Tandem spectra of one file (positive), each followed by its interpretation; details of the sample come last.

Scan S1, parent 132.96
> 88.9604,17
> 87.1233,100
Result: Reads as inorganic or metal-containing ion. This scan alone may not settle the call. tR 238 s.

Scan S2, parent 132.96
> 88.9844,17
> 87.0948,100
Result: Reads as inorganic or metal-containing ion. This scan alone may not settle the call. tR 251 s.

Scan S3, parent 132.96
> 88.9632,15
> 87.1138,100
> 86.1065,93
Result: Reads as inorganic or metal-containing ion. This scan alone may not settle the call. tR 243 s.

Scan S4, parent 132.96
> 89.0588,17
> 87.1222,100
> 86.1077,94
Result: Reads as inorganic or metal-containing ion. This scan alone may not settle the call. tR 236 s.

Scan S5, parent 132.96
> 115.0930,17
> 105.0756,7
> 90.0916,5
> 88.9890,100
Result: Reads as inorganic or metal-containing ion. This scan alone may not settle the call. tR 249 s.

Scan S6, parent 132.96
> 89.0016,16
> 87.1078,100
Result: Reads as inorganic or metal-containing ion. This scan alone may not settle the call. tR 247 s.

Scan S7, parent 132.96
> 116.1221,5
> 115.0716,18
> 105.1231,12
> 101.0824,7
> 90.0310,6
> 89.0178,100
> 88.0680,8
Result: Reads as inorganic or metal-containing ion. This scan alone may not settle the call. tR 239 s.

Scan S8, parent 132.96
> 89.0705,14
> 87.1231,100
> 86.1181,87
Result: Reads as inorganic or metal-containing ion. This scan alone may not settle the call. tR 248 s.

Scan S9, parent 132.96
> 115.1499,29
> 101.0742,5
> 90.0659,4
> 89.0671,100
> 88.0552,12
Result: Reads as inorganic or metal-containing ion. This scan alone may not settle the call. tR 242 s.

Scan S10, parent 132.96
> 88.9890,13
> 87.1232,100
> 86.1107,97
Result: Reads as inorganic or metal-containing ion. This scan alone may not settle the call. tR 240 s.

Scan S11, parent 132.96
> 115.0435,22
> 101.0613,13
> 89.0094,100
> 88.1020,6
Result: Reads as inorganic or metal-containing ion. This scan alone may not settle the call. tR 241 s.

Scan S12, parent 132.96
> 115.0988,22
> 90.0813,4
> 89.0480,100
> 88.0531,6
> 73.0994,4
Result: Reads as inorganic or metal-containing ion. This scan alone may not settle the call. tR 250 s.

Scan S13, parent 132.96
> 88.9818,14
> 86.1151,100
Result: Reads as inorganic or metal-containing ion. This scan alone may not settle the call. tR 246 s.

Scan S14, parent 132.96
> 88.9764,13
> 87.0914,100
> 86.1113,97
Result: Reads as inorganic or metal-containing ion. This scan alone may not settle the call. tR 237 s.

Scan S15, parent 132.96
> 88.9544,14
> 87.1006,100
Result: Reads as inorganic or metal-containing ion. This scan alone may not settle the call. tR 245 s.

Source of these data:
Acquired on: LTQ Orbitrap Velos (Thermo Scientific)
Preparation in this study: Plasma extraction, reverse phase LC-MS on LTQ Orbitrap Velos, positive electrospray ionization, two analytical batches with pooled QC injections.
Run type: pooled QC
Project: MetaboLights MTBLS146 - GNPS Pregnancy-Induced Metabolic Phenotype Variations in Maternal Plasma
